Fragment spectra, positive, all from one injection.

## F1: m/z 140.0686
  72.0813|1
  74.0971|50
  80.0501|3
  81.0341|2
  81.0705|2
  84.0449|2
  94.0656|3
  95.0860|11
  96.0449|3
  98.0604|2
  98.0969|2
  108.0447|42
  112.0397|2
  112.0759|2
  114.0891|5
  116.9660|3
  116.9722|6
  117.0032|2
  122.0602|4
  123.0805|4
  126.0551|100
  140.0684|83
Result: Unknown. RT = 1.9 min

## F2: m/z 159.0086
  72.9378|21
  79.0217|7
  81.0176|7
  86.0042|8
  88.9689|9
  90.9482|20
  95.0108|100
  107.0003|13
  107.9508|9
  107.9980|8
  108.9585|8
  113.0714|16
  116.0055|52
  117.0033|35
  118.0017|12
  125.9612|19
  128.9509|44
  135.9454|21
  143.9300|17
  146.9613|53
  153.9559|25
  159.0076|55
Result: Reads as inorganic or metal-containing ion. A better scan would help confirm this. (p = 0.78). RT = 1.9 min

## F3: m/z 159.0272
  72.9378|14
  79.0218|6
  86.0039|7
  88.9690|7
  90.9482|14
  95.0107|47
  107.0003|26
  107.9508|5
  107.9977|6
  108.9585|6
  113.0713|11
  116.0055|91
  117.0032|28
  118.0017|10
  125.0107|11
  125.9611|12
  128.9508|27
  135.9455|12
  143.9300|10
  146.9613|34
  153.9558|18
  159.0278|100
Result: Losses from the precursor: CH2O2 + H2O to 95.0107. RT = 1.9 min

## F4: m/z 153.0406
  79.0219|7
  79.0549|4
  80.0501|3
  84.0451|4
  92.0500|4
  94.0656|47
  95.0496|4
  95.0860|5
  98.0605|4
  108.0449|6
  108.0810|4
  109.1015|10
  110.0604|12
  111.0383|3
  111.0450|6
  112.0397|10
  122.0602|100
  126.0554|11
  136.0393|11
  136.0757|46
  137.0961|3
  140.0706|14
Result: Ion formula probably C5H5N4O2+. A better scan would help confirm this. Much of the strong signal is not assigned to this ion. RT = 1.9 min

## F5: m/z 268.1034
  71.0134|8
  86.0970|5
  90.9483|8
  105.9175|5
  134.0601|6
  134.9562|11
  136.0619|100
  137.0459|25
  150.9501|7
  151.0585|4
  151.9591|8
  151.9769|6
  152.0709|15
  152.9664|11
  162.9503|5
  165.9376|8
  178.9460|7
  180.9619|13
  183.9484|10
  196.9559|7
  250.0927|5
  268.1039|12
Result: Likely formula C10H13N5O4 ([M+H]+, ion C10H14N5O4+). A better scan would help confirm this. (p = 0.74). RT = 2.0 min.
Ranked candidates for C10H13N5O4 [M+H]+: 0.29 Adenosine, Nc1ncnc2c1ncn2C1OC(CO)C(O)C1O; 0.71 something else
Peak assignments: 71.0134: C3H3O2+; 134.0601: C8H8NO+; 136.0619: C5H6N5+; 137.0459: C5H5N4O+; 152.0709: C8H10NO2+; 268.1039: precursor

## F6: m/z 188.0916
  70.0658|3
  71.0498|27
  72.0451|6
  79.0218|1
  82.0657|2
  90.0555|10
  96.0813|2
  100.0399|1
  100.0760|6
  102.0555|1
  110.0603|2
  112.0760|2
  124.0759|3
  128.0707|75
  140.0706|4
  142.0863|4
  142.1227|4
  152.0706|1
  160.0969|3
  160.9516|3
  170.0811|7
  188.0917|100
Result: Likely formula C8H13NO4 ([M+H]+, ion C8H14NO4+). (p = 0.74). RT = 2.0 min.
Peak assignments: 71.0498: C4H7O+; 72.0451: C3H6NO+; 90.0555: C3H8NO2+ (C5H6O2 lost); 100.0760: C5H10NO+ (C3H4O3 lost); 124.0759: C7H10NO+ (CH2O2 + H2O lost); 128.0707: C6H10NO2+ (C2H4O2 lost); 140.0706: C7H10NO2+ (CH4O2 lost); 142.0863: C7H12NO2+ (CH2O2 lost); 160.0969: C7H14NO3+ (CO lost); 170.0811: C8H12NO3+ (H2O lost); 188.0917: precursor

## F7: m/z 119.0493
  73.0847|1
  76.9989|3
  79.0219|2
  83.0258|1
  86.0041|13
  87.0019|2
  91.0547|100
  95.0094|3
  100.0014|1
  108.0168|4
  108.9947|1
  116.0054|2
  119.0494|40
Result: The ion is C8H7O+. A better scan would help confirm this. (p = 0.96). RT = 2.0 min.
Ranked candidates for C8H8O2 [M+H-H2O]+: 0.30 Phenylacetic acid, O=C(O)Cc1ccccc1; 0.70 something else
Peak assignments: 91.0547: C7H7+ (CO lost); 119.0494: precursor

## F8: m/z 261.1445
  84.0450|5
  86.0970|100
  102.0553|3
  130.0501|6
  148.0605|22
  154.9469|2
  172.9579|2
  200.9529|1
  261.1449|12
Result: [M+H]+ of C11H20N2O5; probably Leu-Glu, CC(C)CC(N)C(=O)NC(CCC(=O)O)C(=O)O or a near isomer. Class: Carboxylic acids and derivatives. (p = 0.74). RT = 2.0 min.
Ranked candidates for C11H20N2O5 [M+H]+: 0.74 Leu-Glu, CC(C)CC(N)C(=O)NC(CCC(=O)O)C(=O)O; 0.26 something else
Peak assignments: 84.0450: C4H6NO+; 86.0970: C5H12N+; 130.0501: C5H8NO3+; 148.0605: C5H10NO4+; 261.1449: precursor

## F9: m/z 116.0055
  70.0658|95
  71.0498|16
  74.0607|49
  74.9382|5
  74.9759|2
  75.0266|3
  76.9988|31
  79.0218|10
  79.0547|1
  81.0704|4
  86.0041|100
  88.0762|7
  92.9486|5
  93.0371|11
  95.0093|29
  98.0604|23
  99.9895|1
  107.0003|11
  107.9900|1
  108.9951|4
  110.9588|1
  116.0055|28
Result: Not annotated. RT = 2.0 min

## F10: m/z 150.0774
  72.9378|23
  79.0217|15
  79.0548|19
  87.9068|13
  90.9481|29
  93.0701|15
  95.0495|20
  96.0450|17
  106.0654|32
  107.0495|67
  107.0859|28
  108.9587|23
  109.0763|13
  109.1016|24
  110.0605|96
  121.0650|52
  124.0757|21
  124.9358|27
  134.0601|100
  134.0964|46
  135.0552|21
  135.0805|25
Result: The ion is C6H8N5+. A better scan would help confirm this. Much of the strong signal is not assigned to this ion. RT = 2.0 min

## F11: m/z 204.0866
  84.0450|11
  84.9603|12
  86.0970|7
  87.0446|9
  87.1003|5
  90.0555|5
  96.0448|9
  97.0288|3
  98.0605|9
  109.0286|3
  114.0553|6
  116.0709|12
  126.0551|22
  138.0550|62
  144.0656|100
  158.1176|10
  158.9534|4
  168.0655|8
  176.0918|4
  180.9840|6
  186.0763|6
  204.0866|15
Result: Likely formula C8H13NO5 ([M+H]+, ion C8H14NO5+). (p = 0.82). RT = 2.0 min.
Ranked candidates for C8H13NO5 [M+H]+: 0.11 N2-Acetyl-aminoadipate, CC(=O)NC(CCCC(=O)O)C(=O)O; 0.89 something else
Peak assignments: 84.0450: C4H6NO+; 86.0970: C5H12N+; 87.0446: C4H7O2+; 90.0555: C3H8NO2+; 96.0448: C5H6NO+; 98.0605: C5H8NO+; 114.0553: C5H8NO2+ (C3H6O3 lost); 116.0709: C5H10NO2+ (C3H4O3 lost); 126.0551: C6H8NO2+ (C2H6O3 lost); 138.0550: C7H8NO2+ (CH6O3 lost); 144.0656: C6H10NO3+ (C2H4O2 lost); 168.0655: C8H10NO3+ (2 H2O lost); 176.0918: C7H14NO4+ (CO lost); 186.0763: C8H12NO4+ (H2O lost); 204.0866: precursor

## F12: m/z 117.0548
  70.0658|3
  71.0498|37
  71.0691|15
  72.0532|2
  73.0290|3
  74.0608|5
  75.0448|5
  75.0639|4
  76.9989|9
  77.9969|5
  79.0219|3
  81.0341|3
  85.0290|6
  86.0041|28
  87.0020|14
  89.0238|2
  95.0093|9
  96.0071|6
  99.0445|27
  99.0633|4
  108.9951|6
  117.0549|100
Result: Likely formula C5H8O3 ([M+H]+, ion C5H9O3+). RT = 2.0 min

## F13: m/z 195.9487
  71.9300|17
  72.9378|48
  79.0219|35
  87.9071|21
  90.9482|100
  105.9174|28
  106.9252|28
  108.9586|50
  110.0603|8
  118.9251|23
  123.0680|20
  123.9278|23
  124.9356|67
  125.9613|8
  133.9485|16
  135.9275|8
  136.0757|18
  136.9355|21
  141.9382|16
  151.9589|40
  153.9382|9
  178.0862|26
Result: Reads as inorganic or metal-containing ion. (p = 0.80). RT = 2.0 min

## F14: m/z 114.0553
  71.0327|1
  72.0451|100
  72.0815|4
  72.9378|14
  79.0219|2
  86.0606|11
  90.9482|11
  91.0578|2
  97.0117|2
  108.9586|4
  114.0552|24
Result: Likely formula C5H7NO2 ([M+H]+, ion C5H8NO2+). (p = 0.86). RT = 2.1 min.
Peak assignments: 72.0451: C3H6NO+ (C2H2O lost); 86.0606: C4H8NO+ (CO lost); 114.0552: precursor

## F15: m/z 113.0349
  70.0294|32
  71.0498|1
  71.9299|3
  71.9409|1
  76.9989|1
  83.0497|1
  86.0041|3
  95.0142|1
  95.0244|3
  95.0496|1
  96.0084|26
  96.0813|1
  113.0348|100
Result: Tentatively Uracil, O=c1cc[nH]c(=O)[nH]1 (C4H4N2O2, [M+H]+). Class: Diazines. (p = 0.68). RT = 2.1 min.
Ranked candidates for C4H4N2O2 [M+H]+: 0.68 Uracil, O=c1cc[nH]c(=O)[nH]1; 0.32 something else
Peak assignments: 70.0294: C3H4NO+ (HNCO lost); 95.0244: C4H3N2O+ (H2O lost); 96.0084: C4H2NO2+ (NH3 lost); 113.0348: precursor

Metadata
Source: Streptomyces scabies
MS platform: Q Exactive
Sample: extract: methanol; medium: OBA; genotype: wild type
Project: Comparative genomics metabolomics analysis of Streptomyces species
